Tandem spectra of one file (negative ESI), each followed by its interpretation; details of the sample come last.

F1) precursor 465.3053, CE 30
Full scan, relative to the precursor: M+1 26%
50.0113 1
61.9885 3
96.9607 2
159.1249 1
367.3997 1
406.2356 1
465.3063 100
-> Best ion formula, uncertain: C27H45O4S-. tR 6.7 min.

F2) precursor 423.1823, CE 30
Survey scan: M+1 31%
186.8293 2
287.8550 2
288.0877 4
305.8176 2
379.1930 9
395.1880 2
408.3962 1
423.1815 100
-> Best ion formula, uncertain: C25H27O6-. Estimated probability 0.84. tR 6.7 min.
Ranked candidates for C25H28O6 [M-H]-: CC(C)=CCc1c2c(c(O)c3c1OC(c1ccc(O)cc1)C(O)C3=O)CCC(C)(C)O2 (0.20); 6,8-Diprenylaromadendrin, CC(C)=CCc1c(O)c(CC=C(C)C)c2c(c1O)C(=O)C(O)C(c1ccc(O)cc1)O2 (0.10); not listed (0.70)
Annotated peaks: 423.1815 C25H27O6- precursor; 395.1880 C24H27O5- loss of CO; 379.1930 C24H27O4- loss of CO2

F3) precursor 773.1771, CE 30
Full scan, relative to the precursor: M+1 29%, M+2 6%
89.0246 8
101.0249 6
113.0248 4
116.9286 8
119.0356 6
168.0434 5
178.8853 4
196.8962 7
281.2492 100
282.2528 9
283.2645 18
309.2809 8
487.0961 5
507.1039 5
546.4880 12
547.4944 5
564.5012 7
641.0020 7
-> Unassigned. tR 6.7 min.

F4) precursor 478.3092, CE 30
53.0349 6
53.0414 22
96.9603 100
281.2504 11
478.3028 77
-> Likely CC(C)C(C)C=CC(C)C1CCC2C3CC=C4CC(OS(=O)(=O)O)CCC4(C)C3CCC12C or a close isomer (C28H46O4S, [M-H]-). Class: Steroids and steroid derivatives. What was isolated is the M+1 isotope of that ion. Estimated probability 0.80. The spectrum may be mixed. tR 6.7 min.

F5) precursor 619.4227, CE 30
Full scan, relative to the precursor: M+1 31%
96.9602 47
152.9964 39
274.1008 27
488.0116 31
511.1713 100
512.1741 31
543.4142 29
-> Best ion formula, uncertain: C36H59O8-. tR 6.7 min.

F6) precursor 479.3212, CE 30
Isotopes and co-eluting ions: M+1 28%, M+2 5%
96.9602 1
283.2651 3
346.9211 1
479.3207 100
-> Tentatively CC(C)C(C)CCC(C)C1CCC2C3CC=C4CC(OS(=O)(=O)O)CCC4(C)C3CCC12C or a related isomer (C28H48O4S, [M-H]-). Class: Steroids and steroid derivatives. Estimated probability 0.54. tR 6.7 min.
Ranked candidates for C28H48O4S [M-H]-: CC(C)C(C)CCC(C)C1CCC2C3CC=C4CC(OS(=O)(=O)O)CCC4(C)C3CCC12C (0.14); CC1CCC2(C)C(=CCC3C2CCC2(C)C(C(C)CCC(OS(=O)(=O)O)C(C)C)CCC32)C1 (0.04); C=C(CCC(C)C1CCC2C3CCC4CC(OS(=O)(=O)O)CCC4(C)C3CCC12C)C(C)C (0.04); not listed (0.78)
Annotated peaks: 479.3207 C28H47O4S- precursor; 283.2651 C18H35O2- loss of C10H12O2S; 96.9602 HO4S-

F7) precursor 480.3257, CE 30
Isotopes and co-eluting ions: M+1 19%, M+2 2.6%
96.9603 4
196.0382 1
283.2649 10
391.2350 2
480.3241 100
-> Likely formula C28H48O4S ([M-H]-, ion C28H47O4S-). Class: Steroids and steroid derivatives. What was isolated is the M+1 isotope of that ion. Estimated probability 0.77. tR 6.7 min.

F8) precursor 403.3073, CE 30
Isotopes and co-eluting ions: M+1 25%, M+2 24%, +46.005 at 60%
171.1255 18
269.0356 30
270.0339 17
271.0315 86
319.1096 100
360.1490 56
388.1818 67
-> Best ion formula, uncertain: C22H43O6-. Much of the strong signal is not assigned to this ion. tR 6.8 min.

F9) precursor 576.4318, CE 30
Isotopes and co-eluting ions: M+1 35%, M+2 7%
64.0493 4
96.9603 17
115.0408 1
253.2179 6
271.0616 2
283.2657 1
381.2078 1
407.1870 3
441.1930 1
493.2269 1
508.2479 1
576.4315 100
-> Formula candidates: C31H62NO6S- (57% of fragment height). tR 6.8 min.

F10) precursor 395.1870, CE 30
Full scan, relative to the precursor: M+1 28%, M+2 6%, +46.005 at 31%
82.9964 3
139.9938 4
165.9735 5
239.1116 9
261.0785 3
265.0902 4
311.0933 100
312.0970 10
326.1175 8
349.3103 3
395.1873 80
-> Best ion formula, uncertain: C24H27O5-. Estimated probability 0.71. tR 6.8 min.
Annotated peaks: 395.1873 C24H27O5- precursor; 311.0933 C18H15O5- loss of C6H12

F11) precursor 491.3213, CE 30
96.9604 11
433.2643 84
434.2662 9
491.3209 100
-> Best ion formula, uncertain: C29H47O4S-. This ion alone may not settle the call. The spectrum may be mixed. tR 6.8 min.

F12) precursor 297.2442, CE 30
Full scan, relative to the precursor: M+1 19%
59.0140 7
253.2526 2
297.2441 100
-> Ion formula C18H33O3-; adduct and structure open. This scan alone may not settle the call. Estimated probability 0.98. tR 6.8 min.
Annotated peaks: 297.2441 C18H33O3- precursor; 59.0140 C2H3O2-

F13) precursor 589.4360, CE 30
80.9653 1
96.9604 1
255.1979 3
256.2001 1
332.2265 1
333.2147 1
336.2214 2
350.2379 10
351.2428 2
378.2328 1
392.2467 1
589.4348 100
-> Likely formula C32H63NO6S ([M-H]-, ion C32H62NO6S-). Class: Fatty Acyls. What was isolated is the M+1 isotope of that ion. Estimated probability 0.87. tR 6.9 min.

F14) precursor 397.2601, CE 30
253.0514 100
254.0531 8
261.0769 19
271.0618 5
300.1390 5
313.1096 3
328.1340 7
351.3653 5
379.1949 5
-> Best ion formula, uncertain: C22H37O6-. Much of the strong signal is not assigned to this ion. The spectrum may be mixed. tR 6.9 min.

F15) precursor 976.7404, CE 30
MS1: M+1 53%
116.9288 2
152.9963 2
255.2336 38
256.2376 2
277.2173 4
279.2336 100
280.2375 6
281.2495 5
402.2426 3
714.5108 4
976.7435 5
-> Likely formula C57H104NO9P ([M-H]-, ion C57H103NO9P-). Class: Glycerophospholipids. Estimated probability 0.98. tR 6.9 min.
Ranked candidates for C57H104NO9P [M-H]-: CCCCCC=CCC=CCCCCCCCC(=O)NCCOP(=O)(O)OCC(COC(=O)CCCCCCCCCCCCCCC)OC(=O)CCCCCCCC=CCC=CCCCCC (0.30); CCCCCC=CCC=CCCCCCCCC(=O)NCCOP(=O)(O)OCC(COC(=O)CCCCCCCC=CCC=CCCCCC)OC(=O)CCCCCCCCCCCCCCC (0.14); CCCCCC=CCC=CCCCCCCCC(=O)OCC(COP(=O)(O)OCCNC(=O)CCCCCCCCCCCCCCC)OC(=O)CCCCCCCC=CCC=CCCCCC (0.06); not listed (0.50)
Annotated peaks: 976.7435 C57H103NO9P- precursor; 714.5108 C39H73NO8P-; 281.2495 C18H33O2-; 279.2336 C18H31O2-; 277.2173 C18H29O2-; 255.2336 C16H31O2-

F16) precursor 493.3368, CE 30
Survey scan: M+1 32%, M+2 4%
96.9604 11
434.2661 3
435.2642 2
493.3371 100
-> Likely beta-Sitosteryl sulfate, CCC(CCC(C)C1CCC2C3CC=C4CC(OS(=O)(=O)O)CCC4(C)C3CCC12C)C(C)C or a close isomer (C29H50O4S, [M-H]-). Class: Steroids and steroid derivatives. Estimated probability 0.81. tR 6.9 min.
Ranked candidates for C29H50O4S [M-H]-: beta-Sitosteryl sulfate, CCC(CCC(C)C1CCC2C3CC=C4CC(OS(=O)(=O)O)CCC4(C)C3CCC12C)C(C)C (0.40); CCC(CCC(C)C1CCC2C3=CCC4CC(OS(=O)(=O)O)CCC4(C)C3CCC21C)C(C)C (0.13); CC(C)CCCC(C)C1CCC2(C)C3CC=C4CC(OS(=O)(=O)O)CCC4(C)C3(C)CCC12C (0.07); CCC(CCC(C)C1CCC2C3C=CC4CC(OS(=O)(=O)O)CCC4(C)C3CCC12C)C(C)C (0.05); not listed (0.35)
Annotated peaks: 493.3371 C29H49O4S- precursor; 96.9604 HO4S-

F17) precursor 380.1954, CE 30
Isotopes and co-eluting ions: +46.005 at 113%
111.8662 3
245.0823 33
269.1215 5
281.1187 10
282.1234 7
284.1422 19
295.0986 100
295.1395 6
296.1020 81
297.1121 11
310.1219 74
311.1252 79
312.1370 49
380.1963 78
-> Likely formula C24H28O4 ([M-H]-, ion C24H27O4-). What was isolated is the M+1 isotope of that ion. Estimated probability 0.91. tR 6.9 min.

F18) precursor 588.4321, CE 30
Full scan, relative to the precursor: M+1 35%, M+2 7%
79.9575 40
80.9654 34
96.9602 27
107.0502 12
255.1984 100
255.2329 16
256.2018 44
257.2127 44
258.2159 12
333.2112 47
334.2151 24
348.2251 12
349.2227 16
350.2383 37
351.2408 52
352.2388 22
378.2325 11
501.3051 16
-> Likely formula C32H63NO6S ([M-H]-, ion C32H62NO6S-). tR 6.9 min.

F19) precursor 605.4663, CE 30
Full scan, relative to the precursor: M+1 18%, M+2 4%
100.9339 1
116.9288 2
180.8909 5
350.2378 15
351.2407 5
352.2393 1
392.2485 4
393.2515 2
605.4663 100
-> Likely formula C33H67NO6S ([M-H]-, ion C33H66NO6S-). Class: Fatty Acyls. What was isolated is the M+1 isotope of that ion. Estimated probability 0.75. tR 6.9 min.

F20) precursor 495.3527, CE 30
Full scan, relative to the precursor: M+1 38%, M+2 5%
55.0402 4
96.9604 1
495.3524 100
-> Best ion formula, uncertain: C29H51O4S-. tR 6.9 min.

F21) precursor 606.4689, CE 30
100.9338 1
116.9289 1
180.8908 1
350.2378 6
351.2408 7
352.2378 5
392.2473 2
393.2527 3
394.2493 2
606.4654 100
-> Best ion formula, uncertain: C33H66NO6S-. What was isolated is the M+2 isotope of that ion. tR 6.9 min.

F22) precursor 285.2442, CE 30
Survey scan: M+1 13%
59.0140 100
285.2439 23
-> Likely formula C17H34O3 ([M-H]-, ion C17H33O3-). Estimated probability 0.72. tR 7.0 min.
Annotated peaks: 285.2439 C17H33O3- precursor; 59.0140 C2H3O2-

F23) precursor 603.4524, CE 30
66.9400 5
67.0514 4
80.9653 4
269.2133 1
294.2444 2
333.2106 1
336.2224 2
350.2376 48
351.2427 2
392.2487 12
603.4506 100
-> Best ion formula, uncertain: C33H64NO6S-. What was isolated is the M+1 isotope of that ion. Estimated probability 0.72. tR 7.0 min.

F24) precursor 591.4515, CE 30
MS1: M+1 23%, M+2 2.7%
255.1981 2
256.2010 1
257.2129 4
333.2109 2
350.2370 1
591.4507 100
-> Best ion formula, uncertain: C32H64NO6S-. What was isolated is the M+1 isotope of that ion. Estimated probability 0.88. tR 7.0 min.

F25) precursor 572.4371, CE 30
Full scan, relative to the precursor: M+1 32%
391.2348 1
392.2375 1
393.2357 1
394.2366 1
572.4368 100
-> Best ion formula, uncertain: C32H62NO5S-. This scan alone may not settle the call. tR 7.0 min.

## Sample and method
MS platform: Thermo Orbitrap Exploris 120
Study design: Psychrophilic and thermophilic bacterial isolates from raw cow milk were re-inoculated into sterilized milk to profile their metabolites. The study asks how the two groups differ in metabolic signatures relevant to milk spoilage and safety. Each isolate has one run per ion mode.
Strain: isolate CR2
Method: negative ion mode
Group: thermophile
Material: sterilized milk culture
Treatment: thermophilic isolate inoculated, 55 C for 48 hours
Study: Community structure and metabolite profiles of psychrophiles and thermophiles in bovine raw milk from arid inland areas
